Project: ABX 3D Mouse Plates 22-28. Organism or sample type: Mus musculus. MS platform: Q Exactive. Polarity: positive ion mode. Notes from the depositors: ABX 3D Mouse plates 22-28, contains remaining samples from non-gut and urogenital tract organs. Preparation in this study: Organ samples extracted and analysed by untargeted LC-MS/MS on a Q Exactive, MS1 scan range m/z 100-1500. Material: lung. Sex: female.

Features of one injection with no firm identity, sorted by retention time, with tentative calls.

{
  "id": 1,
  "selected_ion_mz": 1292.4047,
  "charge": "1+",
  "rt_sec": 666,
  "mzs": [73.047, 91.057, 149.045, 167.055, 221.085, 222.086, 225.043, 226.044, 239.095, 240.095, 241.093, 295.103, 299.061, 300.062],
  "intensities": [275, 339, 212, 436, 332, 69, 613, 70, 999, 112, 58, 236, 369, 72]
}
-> Likely siloxane background ion.

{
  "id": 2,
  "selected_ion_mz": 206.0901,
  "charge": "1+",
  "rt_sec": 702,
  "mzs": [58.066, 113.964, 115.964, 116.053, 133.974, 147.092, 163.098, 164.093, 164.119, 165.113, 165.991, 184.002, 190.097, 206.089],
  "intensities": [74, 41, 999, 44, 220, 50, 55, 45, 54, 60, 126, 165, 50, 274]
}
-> Ion formula probably C8H13N3NaO2+. Another ion of the same compound would help confirm this. Much of the strong signal is not assigned to this ion.

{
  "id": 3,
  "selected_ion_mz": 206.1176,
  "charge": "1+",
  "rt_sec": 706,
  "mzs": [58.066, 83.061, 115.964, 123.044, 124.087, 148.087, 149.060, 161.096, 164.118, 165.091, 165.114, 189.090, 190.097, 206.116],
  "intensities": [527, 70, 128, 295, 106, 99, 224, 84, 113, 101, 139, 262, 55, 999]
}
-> Tentative formulas, best first: C12H16NO2+ 0.62. Assuming C12H16NO2+: fragment formulas: 189.090 C12H13O2+, 165.091 C10H13O2+, 161.096 C11H13O+, 149.060 C9H9O2+, 123.044 C7H7O2+, 58.066 C3H8N+. Neutral losses: NH3 to 189.090, CH3NO to 161.096.

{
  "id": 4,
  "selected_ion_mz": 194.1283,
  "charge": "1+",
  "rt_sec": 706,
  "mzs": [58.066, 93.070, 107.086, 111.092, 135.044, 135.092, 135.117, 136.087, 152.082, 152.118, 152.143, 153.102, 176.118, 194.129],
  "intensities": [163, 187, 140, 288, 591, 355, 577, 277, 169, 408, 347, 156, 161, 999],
  "ion": ["C3H8N+ (C7H8N2O lost)", "C7H9+ (C3H7N3O lost)", "C8H11+ (C2H5N3O lost)", "C6H11N2+ (C4H5NO lost)", "", "C8H11N2+ (C2H5NO lost)", "", "C7H10N3+ (C3H6O lost)", "C7H10N3O+ (C3H6 lost)", "C8H14N3+ (C2H2O lost)", "", "C8H13N2O+ (C2H3N lost)", "C10H14N3+ (H2O lost)", "C10H16N3O+ precursor"]
}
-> Ion C10H16N3O+, likely [M+H]+ of C10H15N3O; structure open.

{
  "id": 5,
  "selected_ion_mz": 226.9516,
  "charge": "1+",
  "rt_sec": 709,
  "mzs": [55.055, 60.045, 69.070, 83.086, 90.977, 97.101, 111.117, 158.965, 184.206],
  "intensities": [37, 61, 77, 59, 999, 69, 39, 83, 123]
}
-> Reads as salt cluster ion (C3HO4F3Na3+).

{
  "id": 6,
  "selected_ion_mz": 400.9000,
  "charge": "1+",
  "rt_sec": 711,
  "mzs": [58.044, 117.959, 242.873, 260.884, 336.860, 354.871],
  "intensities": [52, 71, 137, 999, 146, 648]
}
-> Likely inorganic or metal-containing ion.

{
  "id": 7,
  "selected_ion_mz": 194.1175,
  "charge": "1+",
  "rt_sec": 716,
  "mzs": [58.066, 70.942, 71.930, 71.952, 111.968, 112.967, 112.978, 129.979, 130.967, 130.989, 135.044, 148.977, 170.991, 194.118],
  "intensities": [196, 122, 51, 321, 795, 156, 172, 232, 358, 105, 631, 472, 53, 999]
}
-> Ion formula C11H16NO2+; adduct and structure open. Much of the strong signal is not assigned to this ion.

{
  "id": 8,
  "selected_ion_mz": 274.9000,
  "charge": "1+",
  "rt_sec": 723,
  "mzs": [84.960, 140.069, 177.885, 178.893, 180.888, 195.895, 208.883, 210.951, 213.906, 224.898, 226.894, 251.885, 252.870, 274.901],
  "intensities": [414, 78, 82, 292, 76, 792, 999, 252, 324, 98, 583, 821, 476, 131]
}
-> Likely inorganic or metal-containing ion.

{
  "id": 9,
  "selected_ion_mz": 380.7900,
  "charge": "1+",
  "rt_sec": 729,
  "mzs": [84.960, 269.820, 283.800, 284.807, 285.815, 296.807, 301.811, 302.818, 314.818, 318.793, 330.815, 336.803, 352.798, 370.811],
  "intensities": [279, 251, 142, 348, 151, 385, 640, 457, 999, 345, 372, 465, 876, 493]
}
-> Likely inorganic or metal-containing ion.
